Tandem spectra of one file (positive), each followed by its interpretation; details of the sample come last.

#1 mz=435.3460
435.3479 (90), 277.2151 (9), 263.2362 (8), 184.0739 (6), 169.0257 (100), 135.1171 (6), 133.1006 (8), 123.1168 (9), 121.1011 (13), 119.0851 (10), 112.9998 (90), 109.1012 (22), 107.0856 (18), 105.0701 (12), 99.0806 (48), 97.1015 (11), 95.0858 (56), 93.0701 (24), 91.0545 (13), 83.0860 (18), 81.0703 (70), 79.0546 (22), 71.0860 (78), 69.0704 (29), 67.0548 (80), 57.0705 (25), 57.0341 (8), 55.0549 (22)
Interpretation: Ion formula probably C27H47O4+. Elutes at 3.2 min.
Annotated peaks: 55.0549 C4H7+; 57.0341 C3H5O+; 57.0705 C4H9+; 67.0548 C5H7+; 69.0704 C5H9+; 71.0860 C5H11+; 79.0546 C6H7+; 81.0703 C6H9+; 83.0860 C6H11+; 91.0545 C7H7+; 93.0701 C7H9+; 95.0858 C7H11+; 97.1015 C7H13+; 99.0806 C6H11O+; 105.0701 C8H9+; 107.0856 C8H11+; 109.1012 C8H13+; 119.0851 C9H11+; 123.1168 C9H15+; 133.1006 C10H13+; 135.1171 C10H15+; 435.3479 C27H47O4+ (precursor)

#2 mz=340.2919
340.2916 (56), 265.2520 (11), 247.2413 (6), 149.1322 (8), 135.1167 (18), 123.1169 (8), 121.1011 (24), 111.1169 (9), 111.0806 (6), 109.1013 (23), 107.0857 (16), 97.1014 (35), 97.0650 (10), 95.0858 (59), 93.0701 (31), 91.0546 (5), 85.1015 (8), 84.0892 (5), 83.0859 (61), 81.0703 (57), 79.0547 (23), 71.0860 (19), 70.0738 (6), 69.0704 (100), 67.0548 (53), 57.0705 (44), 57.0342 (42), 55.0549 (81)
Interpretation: Small ions: 135.1167 C10H15+, 123.1169 C9H15+, 111.1169 C8H15+, 111.0806 C7H11O+, 109.1013 C8H13+, 107.0857 C8H11+, 97.1014 C7H13+, 97.0650 C6H9O+, 95.0858 C7H11+, 93.0701 C7H9+, 85.1015 C6H13+, 83.0859 C6H11+, 81.0703 C6H9+, 79.0547 C6H7+, 71.0860 C5H11+, 69.0704 C5H9+, 67.0548 C5H7+, 57.0705 C4H9+, 57.0342 C3H5O+, 55.0549 C4H7+. Elutes at 3.2 min.

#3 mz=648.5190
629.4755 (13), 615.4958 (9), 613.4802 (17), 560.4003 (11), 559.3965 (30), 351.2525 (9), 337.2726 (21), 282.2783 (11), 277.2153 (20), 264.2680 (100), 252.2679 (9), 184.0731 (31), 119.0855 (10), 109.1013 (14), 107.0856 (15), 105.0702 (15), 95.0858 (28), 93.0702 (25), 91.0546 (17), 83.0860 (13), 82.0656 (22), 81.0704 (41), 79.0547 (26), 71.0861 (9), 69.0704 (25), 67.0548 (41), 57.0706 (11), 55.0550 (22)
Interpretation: Tentative formulas, best first: C39H70NO6+ 0.72. Assuming C39H70NO6+: peaks explained: 351.2525 C21H35O4+, 264.2680 C18H34N+, 119.0855 C9H11+, 109.1013 C8H13+, 107.0856 C8H11+, 105.0702 C8H9+, 95.0858 C7H11+, 93.0702 C7H9+, 91.0546 C7H7+, 83.0860 C6H11+, 81.0704 C6H9+, 79.0547 C6H7+, 71.0861 C5H11+, 69.0704 C5H9+, 67.0548 C5H7+, 57.0706 C4H9+, 55.0550 C4H7+. Elutes at 4.0 min.

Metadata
Organism: Mus musculus
Instrument: Q Exactive Plus
This injection: material: oesophagus; time: 17 days after infection; strain: C3H/HeJ; method: C8 column, positive mode, Q Exactive Plus; treatment: infected, benznidazole; health: acute Chagas disease
Study: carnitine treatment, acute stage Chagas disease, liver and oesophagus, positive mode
